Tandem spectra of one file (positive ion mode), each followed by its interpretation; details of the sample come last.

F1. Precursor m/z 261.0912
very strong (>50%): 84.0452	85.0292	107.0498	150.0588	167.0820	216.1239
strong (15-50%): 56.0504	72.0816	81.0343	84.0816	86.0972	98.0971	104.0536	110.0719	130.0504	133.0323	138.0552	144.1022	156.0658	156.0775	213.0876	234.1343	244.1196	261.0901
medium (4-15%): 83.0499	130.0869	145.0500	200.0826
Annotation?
C10H17N2O4S+; most likely C10H16N2O4S as [M+H]+. No structure assigned. Likely class: Carboxylic acids and derivatives. A better scan would help confirm this. Estimated probability 0.73. RT 1.6 min.
Candidates for C10H16N2O4S [M+H]+, with the chance of each: PyroGlu-Met, CSCCC(NC(=O)C1CCC(=O)N1)C(=O)O, p=30% | other, p=70%
Peak assignments: m/z 261.0901 precursor | m/z 213.0876 C9H13N2O4+ (CH4S lost) | m/z 167.0820 C8H11N2O2+ (C2H6O2S lost) | m/z 156.0658 C7H10NO3+ | m/z 150.0588 C5H12NO2S+ | m/z 145.0500 C6H9O4+ | m/z 144.1022 C7H14NO2+ | m/z 138.0552 C7H8NO2+ | m/z 133.0323 C5H9O2S+ | m/z 130.0869 C6H12NO2+ | m/z 130.0504 C5H8NO3+ | m/z 107.0498 C7H7O+ | m/z 104.0536 C4H10NS+ | m/z 98.0971 C6H12N+ | m/z 86.0972 C5H12N+ | m/z 85.0292 C4H5O2+ | m/z 84.0816 C5H10N+ | m/z 84.0452 C4H6NO+ | m/z 83.0499 C5H7O+ | m/z 81.0343 C5H5O+ | m/z 72.0816 C4H10N+ | m/z 56.0504 C3H6N+

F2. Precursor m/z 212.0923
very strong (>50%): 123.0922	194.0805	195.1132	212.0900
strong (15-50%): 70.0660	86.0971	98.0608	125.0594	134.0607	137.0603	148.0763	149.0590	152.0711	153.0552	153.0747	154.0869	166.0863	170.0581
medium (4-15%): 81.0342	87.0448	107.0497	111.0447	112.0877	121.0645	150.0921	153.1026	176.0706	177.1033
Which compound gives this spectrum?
Precursor loses CH2O2 to 166.0863, C2H4O2 to 152.0711, CH2O2 + H2O to 148.0763, C2H5NO2 to 137.0603. Fragments with one fitting formula: 154.0869 C8H12NO2+, 153.0552 C8H9O3+, 152.0711 C8H10NO2+, 150.0921 C9H12NO+, 111.0447 C6H7O2+, 107.0497 C7H7O+, 98.0608 C5H8NO+, 87.0448 C4H7O2+, 86.0971 C5H12N+, 81.0342 C5H5O+. Possible markers: 86.0971 (leucine or isoleucine immonium). RT 1.7 min.

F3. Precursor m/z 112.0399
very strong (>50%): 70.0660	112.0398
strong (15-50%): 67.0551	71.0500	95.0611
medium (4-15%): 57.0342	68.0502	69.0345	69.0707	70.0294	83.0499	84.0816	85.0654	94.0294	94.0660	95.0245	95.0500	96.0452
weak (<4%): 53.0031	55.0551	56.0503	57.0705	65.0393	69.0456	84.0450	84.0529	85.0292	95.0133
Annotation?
Precursor loses H2O to 94.0294, HNCO to 69.0345. Fragments with one fitting formula: 96.0452 C5H6NO+, 94.0294 C5H4NO+, 70.0294 C3H4NO+, 68.0502 C4H6N+, 57.0342 C3H5O+. RT 1.6 min.

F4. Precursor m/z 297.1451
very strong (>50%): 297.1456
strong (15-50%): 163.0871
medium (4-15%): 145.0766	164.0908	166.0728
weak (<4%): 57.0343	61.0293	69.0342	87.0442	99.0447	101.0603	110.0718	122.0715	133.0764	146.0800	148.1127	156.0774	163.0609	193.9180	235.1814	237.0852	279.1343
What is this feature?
C14H21N2O5+; most likely C14H20N2O5 as [M+H]+. No structure assigned. Likely class: Benzimidazoles. Estimated probability 0.87. RT 1.7 min.
Candidates for C14H20N2O5 [M+H]+, with the chance of each: OCCc1nc2ccccc2n1CC(O)C(O)C(O)CO (in silico), p=17% | other, p=83%
Peak assignments: m/z 297.1456 precursor | m/z 166.0728 C5H12NO5+ | m/z 163.0871 C9H11N2O+ | m/z 163.0609 C6H11O5+ | m/z 145.0766 C9H9N2+ | m/z 133.0764 C8H9N2+ | m/z 69.0342 C4H5O+

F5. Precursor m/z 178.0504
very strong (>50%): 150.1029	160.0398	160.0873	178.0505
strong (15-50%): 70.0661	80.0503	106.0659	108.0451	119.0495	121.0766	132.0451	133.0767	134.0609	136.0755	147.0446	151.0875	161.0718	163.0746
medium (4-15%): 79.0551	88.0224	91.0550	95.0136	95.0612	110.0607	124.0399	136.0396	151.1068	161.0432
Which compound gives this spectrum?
C9H8NO3+; most likely C9H7NO3 as [M+H]+. No structure assigned. RT 1.7 min.

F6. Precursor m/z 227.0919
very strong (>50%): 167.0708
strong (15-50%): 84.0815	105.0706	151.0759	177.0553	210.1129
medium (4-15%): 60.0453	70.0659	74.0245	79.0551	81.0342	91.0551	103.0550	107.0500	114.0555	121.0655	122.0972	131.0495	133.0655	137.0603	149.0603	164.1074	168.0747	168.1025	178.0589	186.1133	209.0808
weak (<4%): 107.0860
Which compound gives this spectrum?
Precursor loses C2H4O2 to 167.0708. Fragments with one fitting formula: 164.1074 C10H14NO+, 122.0972 C8H12N+, 121.0655 C8H9O+, 105.0706 C8H9+, 103.0550 C8H7+, 84.0815 C5H10N+, 79.0551 C6H7+, 74.0245 C2H4NO2+. Possible markers: 84.0815 (lysine or pipecolate immonium). RT 1.6 min.

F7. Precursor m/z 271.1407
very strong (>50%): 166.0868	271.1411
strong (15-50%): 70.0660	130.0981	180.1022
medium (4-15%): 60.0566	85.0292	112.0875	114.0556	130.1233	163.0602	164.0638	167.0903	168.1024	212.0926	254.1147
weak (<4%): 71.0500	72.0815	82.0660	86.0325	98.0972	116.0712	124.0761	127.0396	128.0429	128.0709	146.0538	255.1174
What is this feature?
C11H19N4O4+; most likely C11H18N4O4 as [M+H]+. No structure assigned. Likely class: Carboxylic acids and derivatives. Estimated probability 0.82. RT 1.6 min.
Peak assignments: m/z 271.1411 precursor | m/z 254.1147 C11H16N3O4+ (NH3 lost) | m/z 212.0926 C10H14NO4+ (CH5N3 lost) | m/z 180.1022 C10H14NO2+ (CH5N3O2 lost) | m/z 168.1024 C9H14NO2+ | m/z 166.0868 C9H12NO2+ | m/z 130.1233 C7H16NO+ | m/z 130.0981 C5H12N3O+ | m/z 128.0709 C6H10NO2+ | m/z 114.0556 C5H8NO2+ | m/z 112.0875 C5H10N3+ | m/z 85.0292 C4H5O2+ | m/z 71.0500 C4H7O+ | m/z 70.0660 C4H8N+

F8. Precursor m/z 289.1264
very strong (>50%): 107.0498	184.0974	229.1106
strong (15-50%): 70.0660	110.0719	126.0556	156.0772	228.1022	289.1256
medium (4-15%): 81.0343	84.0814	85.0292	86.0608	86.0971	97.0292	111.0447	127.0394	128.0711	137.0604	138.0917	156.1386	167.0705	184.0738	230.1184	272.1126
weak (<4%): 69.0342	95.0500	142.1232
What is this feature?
Fragments with one fitting formula: 156.0772 C6H10N3O2+, 138.0917 C8H12NO+, 137.0604 C8H9O2+, 128.0711 C6H10NO2+, 126.0556 C6H8NO2+, 111.0447 C6H7O2+, 110.0719 C5H8N3+, 107.0498 C7H7O+, 97.0292 C5H5O2+, 86.0971 C5H12N+, 86.0608 C4H8NO+, 85.0292 C4H5O2+, 84.0814 C5H10N+, 81.0343 C5H5O+. Possible markers: 110.0719 (histidine immonium). RT 1.7 min.

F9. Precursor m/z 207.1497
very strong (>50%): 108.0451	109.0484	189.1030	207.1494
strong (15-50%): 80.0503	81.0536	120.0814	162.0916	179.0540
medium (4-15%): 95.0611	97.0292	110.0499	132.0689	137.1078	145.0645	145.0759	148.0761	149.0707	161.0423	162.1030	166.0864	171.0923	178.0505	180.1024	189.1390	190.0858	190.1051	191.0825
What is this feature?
C12H19N2O+; most likely C12H18N2O as [M+H]+. No structure assigned. RT 1.6 min.

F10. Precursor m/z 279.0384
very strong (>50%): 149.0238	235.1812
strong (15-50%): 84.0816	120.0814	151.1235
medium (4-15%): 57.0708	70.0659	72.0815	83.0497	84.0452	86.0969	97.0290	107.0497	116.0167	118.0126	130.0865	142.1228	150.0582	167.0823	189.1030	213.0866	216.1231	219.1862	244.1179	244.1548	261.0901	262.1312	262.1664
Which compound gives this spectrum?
Fragments with one fitting formula: 167.0823 C8H11N2O2+, 149.0238 C8H5O3+, 130.0865 C6H12NO2+, 84.0816 C5H10N+, 84.0452 C4H6NO+, 70.0659 C4H8N+. Possible markers: 149.0238 (phthalate), 84.0816 (lysine or pipecolate immonium). RT 1.6 min.

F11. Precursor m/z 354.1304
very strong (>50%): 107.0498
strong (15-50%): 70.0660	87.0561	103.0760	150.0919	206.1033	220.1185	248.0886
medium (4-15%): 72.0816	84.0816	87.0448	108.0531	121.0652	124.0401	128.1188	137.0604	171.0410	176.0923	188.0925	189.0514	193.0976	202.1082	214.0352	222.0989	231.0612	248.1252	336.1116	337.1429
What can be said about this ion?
C15H20N3O7+; most likely C15H19N3O7 as [M+H]+. No structure assigned. A better scan would help confirm this. Estimated probability 0.91. RT 1.6 min.
Peak assignments: m/z 248.0886 C8H14N3O6+ | m/z 222.0989 C8H16NO6+ | m/z 214.0352 C8H8NO6+ | m/z 206.1033 C8H16NO5+ | m/z 202.1082 C9H16NO4+ | m/z 193.0976 C10H13N2O2+ | m/z 189.0514 C6H9N2O5+ | m/z 188.0925 C8H14NO4+ | m/z 176.0923 C7H14NO4+ | m/z 171.0410 C6H7N2O4+ | m/z 150.0919 C9H12NO+ | m/z 137.0604 C8H9O2+ | m/z 128.1188 C6H14N3+ | m/z 124.0401 C6H6NO2+ | m/z 121.0652 C8H9O+ | m/z 107.0498 C7H7O+ | m/z 103.0760 C5H11O2+ | m/z 87.0561 C3H7N2O+ | m/z 87.0448 C4H7O2+ | m/z 84.0816 C5H10N+ | m/z 72.0816 C4H10N+ | m/z 70.0660 C4H8N+

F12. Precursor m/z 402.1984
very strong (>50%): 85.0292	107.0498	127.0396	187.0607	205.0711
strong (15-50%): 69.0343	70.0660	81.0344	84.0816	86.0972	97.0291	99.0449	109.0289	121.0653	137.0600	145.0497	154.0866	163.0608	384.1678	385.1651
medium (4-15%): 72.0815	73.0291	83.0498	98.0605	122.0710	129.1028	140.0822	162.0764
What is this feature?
Fragments with one fitting formula: 163.0608 C6H11O5+, 154.0866 C8H12NO2+, 140.0822 C6H10N3O+, 129.1028 C6H13N2O+, 127.0396 C6H7O3+, 121.0653 C8H9O+, 109.0289 C6H5O2+, 107.0498 C7H7O+, 99.0449 C5H7O2+, 98.0605 C5H8NO+, 97.0291 C5H5O2+, 86.0972 C5H12N+, 85.0292 C4H5O2+, 84.0816 C5H10N+, 83.0498 C5H7O+, 81.0344 C5H5O+, 73.0291 C3H5O2+, 72.0815 C4H10N+, 69.0343 C4H5O+. Possible markers: 163.0608 (hexose oxonium), 86.0972 (leucine or isoleucine immonium), 84.0816 (lysine or pipecolate immonium). RT 1.6 min.

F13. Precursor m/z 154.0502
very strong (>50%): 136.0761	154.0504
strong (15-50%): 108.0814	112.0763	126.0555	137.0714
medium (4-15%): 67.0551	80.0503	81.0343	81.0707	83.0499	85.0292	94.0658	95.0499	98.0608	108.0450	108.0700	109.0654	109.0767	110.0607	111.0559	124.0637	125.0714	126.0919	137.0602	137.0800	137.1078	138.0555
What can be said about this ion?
C7H8NO3+; most likely C7H7NO3 as [M+H]+. No structure assigned. RT 1.7 min.

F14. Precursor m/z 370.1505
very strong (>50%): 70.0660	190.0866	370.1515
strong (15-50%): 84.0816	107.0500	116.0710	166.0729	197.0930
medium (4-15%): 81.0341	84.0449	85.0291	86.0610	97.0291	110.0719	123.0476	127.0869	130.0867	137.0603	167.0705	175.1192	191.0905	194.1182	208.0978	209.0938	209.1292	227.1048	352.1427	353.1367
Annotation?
Ion formula probably C17H24NO8+. This ion alone may not settle the call. Estimated probability 0.57. RT 1.6 min.
Peak assignments: m/z 370.1515 precursor | m/z 208.0978 C11H14NO3+ | m/z 194.1182 C11H16NO2+ | m/z 190.0866 C11H12NO2+ | m/z 167.0705 C9H11O3+ | m/z 137.0603 C8H9O2+ | m/z 130.0867 C6H12NO2+ | m/z 116.0710 C5H10NO2+ | m/z 107.0500 C7H7O+ | m/z 97.0291 C5H5O2+ | m/z 86.0610 C4H8NO+ | m/z 85.0291 C4H5O2+ | m/z 84.0816 C5H10N+ | m/z 84.0449 C4H6NO+ | m/z 81.0341 C5H5O+ | m/z 70.0660 C4H8N+

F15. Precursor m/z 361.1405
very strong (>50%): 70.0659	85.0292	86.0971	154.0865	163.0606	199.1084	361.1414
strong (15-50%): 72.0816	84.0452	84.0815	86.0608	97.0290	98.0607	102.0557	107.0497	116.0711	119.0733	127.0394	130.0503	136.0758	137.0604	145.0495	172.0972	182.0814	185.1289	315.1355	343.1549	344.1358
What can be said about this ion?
Ion formula probably C18H21N2O6+. The call may need more than this one scan. Estimated probability 0.61. RT 1.6 min.
Peak assignments: m/z 361.1414 precursor | m/z 315.1355 C17H19N2O4+ (CH2O2 lost) | m/z 199.1084 C9H15N2O3+ | m/z 182.0814 C9H12NO3+ | m/z 172.0972 C8H14NO3+ | m/z 163.0606 C6H11O5+ | m/z 154.0865 C8H12NO2+ | m/z 145.0495 C6H9O4+ | m/z 137.0604 C8H9O2+ | m/z 136.0758 C8H10NO+ | m/z 130.0503 C5H8NO3+ | m/z 127.0394 C6H7O3+ | m/z 119.0733 C8H9N+• | m/z 116.0711 C5H10NO2+ | m/z 107.0497 C7H7O+ | m/z 102.0557 C4H8NO2+ | m/z 98.0607 C5H8NO+ | m/z 97.0290 C5H5O2+ | m/z 86.0971 C5H12N+ | m/z 86.0608 C4H8NO+ | m/z 85.0292 C4H5O2+ | m/z 84.0815 C5H10N+ | m/z 84.0452 C4H6NO+ | m/z 72.0816 C4H10N+ | m/z 70.0659 C4H8N+

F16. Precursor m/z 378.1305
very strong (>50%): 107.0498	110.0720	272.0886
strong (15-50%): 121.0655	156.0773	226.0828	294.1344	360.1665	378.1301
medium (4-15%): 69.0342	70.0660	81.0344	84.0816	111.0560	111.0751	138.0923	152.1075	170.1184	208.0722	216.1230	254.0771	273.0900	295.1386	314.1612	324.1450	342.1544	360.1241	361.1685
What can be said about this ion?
C17H20N3O7+; most likely C17H19N3O7 as [M+H]+. No structure assigned. Estimated probability 0.87. RT 1.6 min.
Peak assignments: m/z 378.1301 precursor | m/z 294.1344 C15H20NO5+ (C2N2O2 lost) | m/z 272.0886 C10H14N3O6+ | m/z 226.0828 C9H12N3O4+ | m/z 208.0722 C9H10N3O3+ | m/z 170.1184 C9H16NO2+ | m/z 156.0773 C6H10N3O2+ | m/z 152.1075 C9H14NO+ | m/z 138.0923 C8H12NO+ | m/z 121.0655 C8H9O+ | m/z 111.0560 C5H7N2O+ | m/z 110.0720 C5H8N3+ | m/z 107.0498 C7H7O+ | m/z 84.0816 C5H10N+ | m/z 81.0344 C5H5O+ | m/z 70.0660 C4H8N+ | m/z 69.0342 C4H5O+

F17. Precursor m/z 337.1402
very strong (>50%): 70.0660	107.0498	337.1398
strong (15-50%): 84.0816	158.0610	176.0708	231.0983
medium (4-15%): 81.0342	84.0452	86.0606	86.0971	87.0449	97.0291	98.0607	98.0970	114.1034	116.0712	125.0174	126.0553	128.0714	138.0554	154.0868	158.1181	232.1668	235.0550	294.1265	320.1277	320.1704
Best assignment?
Ion formula probably C16H21N2O6+. A better scan would help confirm this. Estimated probability 0.77. RT 1.6 min.
Peak assignments: m/z 337.1398 precursor | m/z 231.0983 C9H15N2O5+ | m/z 176.0708 C10H10NO2+ | m/z 158.1181 C8H16NO2+ | m/z 158.0610 C10H8NO+ | m/z 154.0868 C8H12NO2+ | m/z 138.0554 C7H8NO2+ | m/z 128.0714 C6H10NO2+ | m/z 126.0553 C6H8NO2+ | m/z 116.0712 C5H10NO2+ | m/z 107.0498 C7H7O+ | m/z 98.0970 C6H12N+ | m/z 98.0607 C5H8NO+ | m/z 97.0291 C5H5O2+ | m/z 87.0449 C4H7O2+ | m/z 86.0971 C5H12N+ | m/z 86.0606 C4H8NO+ | m/z 84.0816 C5H10N+ | m/z 84.0452 C4H6NO+ | m/z 81.0342 C5H5O+ | m/z 70.0660 C4H8N+

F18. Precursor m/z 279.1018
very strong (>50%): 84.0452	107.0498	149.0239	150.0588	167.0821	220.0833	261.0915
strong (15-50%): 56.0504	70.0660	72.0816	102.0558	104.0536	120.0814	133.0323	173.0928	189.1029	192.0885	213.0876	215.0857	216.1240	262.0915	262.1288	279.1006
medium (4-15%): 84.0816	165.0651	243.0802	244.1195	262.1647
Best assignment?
C10H19N2O5S+; most likely C10H18N2O5S as [M+H]+. No structure assigned. Likely class: Carboxylic acids and derivatives. Estimated probability 0.83. RT 1.6 min.
Candidates for C10H18N2O5S [M+H]+, with the chance of each: gamma-Glutamylmethionine, CSCCC(NC(=O)CCC(N)C(=O)O)C(=O)O, p=6% | Glu-Met, CSCCC(NC(=O)C(N)CCC(=O)O)C(=O)O, p=4% | other, p=90%
Peak assignments: m/z 279.1006 precursor | m/z 261.0915 C10H17N2O4S+ (H2O lost) | m/z 243.0802 C10H15N2O3S+ (2 H2O lost) | m/z 216.1240 C10H18NO4+ (HNOS lost) | m/z 215.0857 C9H15N2O2S+ (CH2O2 + H2O lost) | m/z 213.0876 C9H13N2O4+ (CH6OS lost) | m/z 192.0885 C7H14NO5+ (C3H5NS lost) | m/z 173.0928 C7H13N2O3+ | m/z 167.0821 C8H11N2O2+ | m/z 150.0588 C5H12NO2S+ | m/z 149.0239 C8H5O3+ | m/z 133.0323 C5H9O2S+ | m/z 120.0814 C8H10N+ | m/z 107.0498 C7H7O+ | m/z 104.0536 C4H10NS+ | m/z 102.0558 C4H8NO2+ | m/z 84.0816 C5H10N+ | m/z 84.0452 C4H6NO+ | m/z 72.0816 C4H10N+ | m/z 70.0660 C4H8N+ | m/z 56.0504 C3H6N+

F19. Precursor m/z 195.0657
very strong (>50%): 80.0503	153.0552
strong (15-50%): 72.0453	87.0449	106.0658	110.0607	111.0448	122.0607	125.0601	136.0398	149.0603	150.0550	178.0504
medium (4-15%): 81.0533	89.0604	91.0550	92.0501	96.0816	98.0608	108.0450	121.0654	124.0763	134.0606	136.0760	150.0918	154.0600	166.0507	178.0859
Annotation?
C10H11O4+; most likely C10H10O4 as [M+H]+. No structure assigned. Some main peaks are unassigned, so the spectrum may be mixed. RT 1.6 min.

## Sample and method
Source: Cyrtopodium glutiniferum
Instrument: Q Exactive Plus
Preparation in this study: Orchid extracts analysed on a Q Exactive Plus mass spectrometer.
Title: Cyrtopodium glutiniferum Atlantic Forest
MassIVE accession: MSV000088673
